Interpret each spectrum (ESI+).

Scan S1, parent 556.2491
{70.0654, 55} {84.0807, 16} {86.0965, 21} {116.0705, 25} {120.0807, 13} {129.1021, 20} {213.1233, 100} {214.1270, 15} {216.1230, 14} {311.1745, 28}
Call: Low-mass fragments fit 129.1021 C6H13N2O+, 120.0807 C8H10N+, 116.0705 C5H10NO2+, 86.0965 C5H12N+, 84.0807 C5H10N+, 70.0654 C4H8N+. Formula candidates: C25H38N3O11+, score 0.10. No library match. tR 1.8 min.

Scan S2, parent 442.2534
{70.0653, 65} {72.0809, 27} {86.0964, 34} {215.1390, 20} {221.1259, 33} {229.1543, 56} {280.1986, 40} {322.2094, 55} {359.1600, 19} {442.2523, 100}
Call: Low-mass fragments fit 86.0964 C5H12N+, 72.0809 C4H10N+, 70.0653 C4H8N+. Formula candidates: C21H36N3O7+, score 0.21. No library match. tR 1.5 min.

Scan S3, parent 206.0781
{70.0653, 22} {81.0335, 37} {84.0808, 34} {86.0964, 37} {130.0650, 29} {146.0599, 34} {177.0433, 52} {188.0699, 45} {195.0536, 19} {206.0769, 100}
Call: Low-mass fragments fit 86.0964 C5H12N+, 84.0808 C5H10N+, 81.0335 C5H5O+, 70.0653 C4H8N+. Formula: undetermined. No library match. tR 2.0 min.

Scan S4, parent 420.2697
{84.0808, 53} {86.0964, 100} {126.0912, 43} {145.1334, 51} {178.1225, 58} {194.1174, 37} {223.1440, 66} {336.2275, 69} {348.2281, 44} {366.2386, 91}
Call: Losses from the precursor: 3 H2O to 366.2386. Low-mass fragments fit 145.1334 C7H17N2O+, 126.0912 C7H12NO+, 86.0964 C5H12N+, 84.0808 C5H10N+. Formula candidates: C19H38N3O7+, score 0.15. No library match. tR 1.8 min.

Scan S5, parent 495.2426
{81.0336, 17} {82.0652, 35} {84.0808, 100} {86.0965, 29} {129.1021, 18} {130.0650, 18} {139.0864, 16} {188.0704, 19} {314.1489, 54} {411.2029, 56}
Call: Likely formula C23H34N4O8 ([M+H]+, ion C23H35N4O8+). Likely class: Carboxylic acids and derivatives. tR 1.5 min.
Fragment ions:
314.1489 = C17H20N3O3+
188.0704 = C11H10NO2+
139.0864 = C7H11N2O+
130.0650 = C9H8N+
129.1021 = C6H13N2O+
86.0965 = C5H12N+
84.0808 = C5H10N+
82.0652 = C5H8N+
81.0336 = C5H5O+

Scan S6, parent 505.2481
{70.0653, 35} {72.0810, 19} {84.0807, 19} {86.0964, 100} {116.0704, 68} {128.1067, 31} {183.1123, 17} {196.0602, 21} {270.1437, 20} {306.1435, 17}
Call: Low-mass fragments fit 116.0704 C5H10NO2+, 86.0964 C5H12N+, 84.0807 C5H10N+, 72.0810 C4H10N+, 70.0653 C4H8N+. Formula: undetermined. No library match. tR 1.6 min.

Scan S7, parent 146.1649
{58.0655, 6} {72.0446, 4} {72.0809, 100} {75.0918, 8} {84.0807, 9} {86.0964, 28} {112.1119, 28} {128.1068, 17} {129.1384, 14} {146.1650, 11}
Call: Likely spermidine, NCCCCNCCCN (C7H19N3, [M+H]+). Likely class: Organonitrogen compounds. tR 1.7 min.
Fragment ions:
146.1650 = C7H20N3+ precursor
129.1384 = C7H17N2+
86.0964 = C5H12N+
75.0918 = C3H11N2+
72.0809 = C4H10N+
58.0655 = C3H8N+
Chance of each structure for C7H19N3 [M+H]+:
spermidine, NCCCCNCCCN: 81%
not listed: 19%

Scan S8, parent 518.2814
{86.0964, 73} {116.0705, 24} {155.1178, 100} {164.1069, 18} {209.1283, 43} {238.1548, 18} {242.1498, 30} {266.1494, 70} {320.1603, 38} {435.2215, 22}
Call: Low-mass fragments fit 164.1069 C10H14NO+, 155.1178 C8H15N2O+, 116.0705 C5H10NO2+, 86.0964 C5H12N+. Formula candidates: C22H40N5O9+, score 0.11. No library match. tR 1.5 min.

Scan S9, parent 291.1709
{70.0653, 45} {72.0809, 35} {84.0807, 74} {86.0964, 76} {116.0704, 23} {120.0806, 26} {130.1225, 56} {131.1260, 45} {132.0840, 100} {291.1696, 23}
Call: Low-mass fragments fit 130.1225 C7H16NO+, 120.0806 C8H10N+, 116.0704 C5H10NO2+, 86.0964 C5H12N+, 84.0807 C5H10N+, 72.0809 C4H10N+, 70.0653 C4H8N+. Formula: undetermined. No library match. tR 1.9 min.

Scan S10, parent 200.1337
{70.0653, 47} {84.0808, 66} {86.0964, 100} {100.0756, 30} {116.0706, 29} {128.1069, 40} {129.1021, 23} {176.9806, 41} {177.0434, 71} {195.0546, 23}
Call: Formula: undetermined. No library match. tR 1.6 min.

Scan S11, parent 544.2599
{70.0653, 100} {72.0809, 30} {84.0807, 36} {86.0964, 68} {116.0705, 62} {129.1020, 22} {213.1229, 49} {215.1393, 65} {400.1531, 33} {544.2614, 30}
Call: Low-mass fragments fit 129.1020 C6H13N2O+, 116.0705 C5H10NO2+, 86.0964 C5H12N+, 84.0807 C5H10N+, 72.0809 C4H10N+, 70.0653 C4H8N+. Formula: undetermined. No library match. tR 1.8 min.

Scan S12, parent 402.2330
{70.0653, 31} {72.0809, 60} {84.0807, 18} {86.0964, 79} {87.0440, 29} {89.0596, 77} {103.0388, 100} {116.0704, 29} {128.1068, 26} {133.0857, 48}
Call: Ion formula probably C16H36NO10+. This scan alone may not settle the call. tR 2.0 min.
Fragment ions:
133.0857 = C6H13O3+
103.0388 = C4H7O3+
89.0596 = C4H9O2+
87.0440 = C4H7O2+

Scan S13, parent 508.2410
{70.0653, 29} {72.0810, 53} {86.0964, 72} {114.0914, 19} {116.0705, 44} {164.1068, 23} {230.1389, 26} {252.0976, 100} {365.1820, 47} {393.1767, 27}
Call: Low-mass fragments fit 164.1068 C10H14NO+, 116.0705 C5H10NO2+, 114.0914 C6H12NO+, 86.0964 C5H12N+, 72.0810 C4H10N+, 70.0653 C4H8N+. Formula: undetermined. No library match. tR 1.4 min.

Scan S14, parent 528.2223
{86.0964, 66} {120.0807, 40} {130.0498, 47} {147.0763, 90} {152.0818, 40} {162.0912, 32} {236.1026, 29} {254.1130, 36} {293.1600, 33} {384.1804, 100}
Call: Low-mass fragments fit 152.0818 C7H10N3O+, 147.0763 C5H11N2O3+, 130.0498 C5H8NO3+, 120.0807 C8H10N+, 86.0964 C5H12N+. Formula: undetermined. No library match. tR 1.5 min.

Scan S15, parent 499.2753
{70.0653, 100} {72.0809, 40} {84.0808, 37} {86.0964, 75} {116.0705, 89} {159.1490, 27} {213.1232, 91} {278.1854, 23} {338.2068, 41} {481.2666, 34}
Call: Losses from the precursor: H2O to 481.2666. Low-mass fragments fit 159.1490 C8H19N2O+, 116.0705 C5H10NO2+, 86.0964 C5H12N+, 84.0808 C5H10N+, 72.0809 C4H10N+, 70.0653 C4H8N+. Formula candidates: C23H39N4O8+, score 0.38. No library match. tR 2.0 min.

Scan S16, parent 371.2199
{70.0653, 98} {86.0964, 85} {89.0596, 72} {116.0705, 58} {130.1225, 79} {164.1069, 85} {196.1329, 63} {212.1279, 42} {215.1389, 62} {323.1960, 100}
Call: Low-mass fragments fit 164.1069 C10H14NO+, 130.1225 C7H16NO+, 116.0705 C5H10NO2+, 89.0596 C4H9O2+, 86.0964 C5H12N+, 70.0653 C4H8N+. Formula: undetermined. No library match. tR 1.5 min.

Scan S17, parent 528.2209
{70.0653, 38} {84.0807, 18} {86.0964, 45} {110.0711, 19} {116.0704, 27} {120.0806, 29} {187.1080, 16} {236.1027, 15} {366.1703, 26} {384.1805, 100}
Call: Losses from the precursor: C6H10O5 to 366.1703. Low-mass fragments fit 120.0806 C8H10N+, 116.0704 C5H10NO2+, 110.0711 C5H8N3+, 86.0964 C5H12N+, 84.0807 C5H10N+, 70.0653 C4H8N+. Formula: undetermined. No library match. tR 2.0 min.

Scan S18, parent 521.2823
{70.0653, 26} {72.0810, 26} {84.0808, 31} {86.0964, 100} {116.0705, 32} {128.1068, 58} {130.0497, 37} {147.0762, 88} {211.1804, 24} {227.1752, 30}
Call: Ion formula probably C22H41N4O10+. This spectrum alone may not be enough to confirm it. tR 2.0 min.
Fragment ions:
227.1752 = C12H23N2O2+
211.1804 = C12H23N2O+
147.0762 = C5H11N2O3+
130.0497 = C5H8NO3+
128.1068 = C7H14NO+
116.0705 = C5H10NO2+
86.0964 = C5H12N+
84.0808 = C5H10N+
72.0810 = C4H10N+
70.0653 = C4H8N+

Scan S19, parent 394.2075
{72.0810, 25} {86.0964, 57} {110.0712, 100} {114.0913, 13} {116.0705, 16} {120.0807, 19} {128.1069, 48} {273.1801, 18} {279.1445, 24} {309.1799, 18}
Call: Ion formula probably C18H28N5O5+. tR 1.9 min.
Fragment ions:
309.1799 = C16H25N2O4+
279.1445 = C13H19N4O3+
273.1801 = C13H25N2O4+
128.1069 = C7H14NO+
120.0807 = C8H10N+
116.0705 = C5H10NO2+
114.0913 = C6H12NO+
110.0712 = C5H8N3+
86.0964 = C5H12N+
72.0810 = C4H10N+

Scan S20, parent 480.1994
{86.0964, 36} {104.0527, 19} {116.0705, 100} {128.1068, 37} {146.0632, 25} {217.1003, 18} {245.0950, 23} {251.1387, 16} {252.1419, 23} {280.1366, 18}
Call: Low-mass fragments fit 128.1068 C7H14NO+, 116.0705 C5H10NO2+, 86.0964 C5H12N+. Formula: undetermined. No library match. tR 1.6 min.

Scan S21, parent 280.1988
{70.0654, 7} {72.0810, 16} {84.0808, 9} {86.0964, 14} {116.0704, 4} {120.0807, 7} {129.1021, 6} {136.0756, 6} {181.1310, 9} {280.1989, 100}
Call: Low-mass fragments fit 129.1021 C6H13N2O+, 116.0704 C5H10NO2+, 86.0964 C5H12N+, 84.0808 C5H10N+, 72.0810 C4H10N+, 70.0654 C4H8N+. Formula: undetermined. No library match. tR 1.4 min.

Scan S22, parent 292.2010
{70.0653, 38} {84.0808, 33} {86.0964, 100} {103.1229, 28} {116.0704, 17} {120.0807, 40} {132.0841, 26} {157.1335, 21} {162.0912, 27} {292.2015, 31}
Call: Ion formula probably C16H26N3O2+. This ion alone may not settle the call. tR 1.7 min.
Fragment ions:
292.2015 = C16H26N3O2+ precursor
162.0912 = C10H12NO+
157.1335 = C8H17N2O+
120.0807 = C8H10N+
116.0704 = C5H10NO2+
103.1229 = C5H15N2+
86.0964 = C5H12N+
84.0808 = C5H10N+
70.0653 = C4H8N+

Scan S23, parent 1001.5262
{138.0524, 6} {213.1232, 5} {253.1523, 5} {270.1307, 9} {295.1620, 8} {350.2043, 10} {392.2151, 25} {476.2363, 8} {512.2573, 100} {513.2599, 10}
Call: Ion formula probably C44H78N6NaO18+. This ion alone may not settle the call. tR 1.5 min.
Fragment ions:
253.1523 = C11H22N2NaO3+
213.1232 = C10H17N2O3+
138.0524 = C5H9NNaO2+

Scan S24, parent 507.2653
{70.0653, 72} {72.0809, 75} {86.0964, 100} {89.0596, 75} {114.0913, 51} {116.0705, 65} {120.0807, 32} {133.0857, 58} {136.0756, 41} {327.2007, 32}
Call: Low-mass fragments fit 136.0756 C8H10NO+, 120.0807 C8H10N+, 116.0705 C5H10NO2+, 114.0913 C6H12NO+, 89.0596 C4H9O2+, 86.0964 C5H12N+, 72.0809 C4H10N+, 70.0653 C4H8N+. Formula candidates: C21H39N4O10+, score 0.10. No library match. tR 1.8 min.

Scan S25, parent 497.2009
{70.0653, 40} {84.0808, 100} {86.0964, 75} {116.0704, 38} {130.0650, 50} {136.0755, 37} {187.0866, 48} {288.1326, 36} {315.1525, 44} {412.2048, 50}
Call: Low-mass fragments fit 136.0755 C8H10NO+, 130.0650 C9H8N+, 116.0704 C5H10NO2+, 86.0964 C5H12N+, 84.0808 C5H10N+, 70.0653 C4H8N+. Formula: undetermined. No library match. tR 1.7 min.

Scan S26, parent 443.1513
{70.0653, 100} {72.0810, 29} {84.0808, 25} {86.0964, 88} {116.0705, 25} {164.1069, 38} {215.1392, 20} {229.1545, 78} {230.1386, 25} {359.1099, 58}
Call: Low-mass fragments fit 164.1069 C10H14NO+, 116.0705 C5H10NO2+, 86.0964 C5H12N+, 84.0808 C5H10N+, 72.0810 C4H10N+, 70.0653 C4H8N+. Formula candidates: C15H27N2O13+, score 0.43; C22H21F2N4O4+, score 0.19. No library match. tR 2.0 min.

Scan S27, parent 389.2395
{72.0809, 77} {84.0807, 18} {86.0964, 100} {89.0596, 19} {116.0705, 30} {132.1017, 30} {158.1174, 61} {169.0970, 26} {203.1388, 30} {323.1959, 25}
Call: Ion formula probably C17H33N4O6+. tR 1.4 min.
Fragment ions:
203.1388 = C9H19N2O3+
169.0970 = C8H13N2O2+
158.1174 = C8H16NO2+
132.1017 = C6H14NO2+
116.0705 = C5H10NO2+
89.0596 = C4H9O2+
86.0964 = C5H12N+
84.0807 = C5H10N+
72.0809 = C4H10N+

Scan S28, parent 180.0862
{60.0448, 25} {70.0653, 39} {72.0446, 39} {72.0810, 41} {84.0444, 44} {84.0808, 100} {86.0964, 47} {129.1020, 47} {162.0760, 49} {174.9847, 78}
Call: Likely Glucosamine, NC1C(O)OC(CO)C(O)C1O or a close isomer (C6H13NO5, [M+H]+). tR 1.6 min.
Fragment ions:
162.0760 = C6H12NO4+
84.0808 = C5H10N+
84.0444 = C4H6NO+
72.0810 = C4H10N+
72.0446 = C3H6NO+
70.0653 = C4H8N+
60.0448 = C2H6NO+
Chance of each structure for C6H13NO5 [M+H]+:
Glucosamine, NC1C(O)OC(CO)C(O)C1O: 48%
2-amino-3,4,5,6-tetrahydroxyhexanal, NC(C=O)C(O)C(O)C(O)CO: 25%
6-iminohexane-1,2,3,4,5-pentol, N=CC(O)C(O)C(O)C(O)CO: 10%
3-amino-3-deoxy-glucopyranose, NC1C(O)C(O)OC(CO)C1O: 4%
not listed: 13%

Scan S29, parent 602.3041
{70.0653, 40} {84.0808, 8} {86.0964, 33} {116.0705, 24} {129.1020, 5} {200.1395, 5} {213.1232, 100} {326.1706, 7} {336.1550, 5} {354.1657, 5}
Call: Low-mass fragments fit 116.0705 C5H10NO2+, 86.0964 C5H12N+, 84.0808 C5H10N+, 70.0653 C4H8N+. Formula: undetermined. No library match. tR 1.5 min.

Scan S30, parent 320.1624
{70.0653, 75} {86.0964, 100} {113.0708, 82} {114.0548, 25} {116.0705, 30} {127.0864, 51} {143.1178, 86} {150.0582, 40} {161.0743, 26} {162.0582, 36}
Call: Ion formula probably C16H22N3O4+. tR 2.0 min.
Fragment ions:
143.1178 = C7H15N2O+
127.0864 = C6H11N2O+
116.0705 = C5H10NO2+
114.0548 = C5H8NO2+
113.0708 = C5H9N2O+
86.0964 = C5H12N+
70.0653 = C4H8N+
Chance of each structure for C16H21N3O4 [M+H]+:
Pro-Gly-Phe, O=C(CNC(=O)C1CCCN1)NC(Cc1ccccc1)C(=O)O: 13%
Phe-Pro-Gly, NC(Cc1ccccc1)C(=O)N1CCCC1C(=O)NCC(=O)O: 8%
Gly-Pro-Phe, NCC(=O)N1CCCC1C(=O)NC(Cc1ccccc1)C(=O)O: 6%
not listed: 73%

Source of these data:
Sample origin: Homo sapiens
Instrument: Q Exactive
Study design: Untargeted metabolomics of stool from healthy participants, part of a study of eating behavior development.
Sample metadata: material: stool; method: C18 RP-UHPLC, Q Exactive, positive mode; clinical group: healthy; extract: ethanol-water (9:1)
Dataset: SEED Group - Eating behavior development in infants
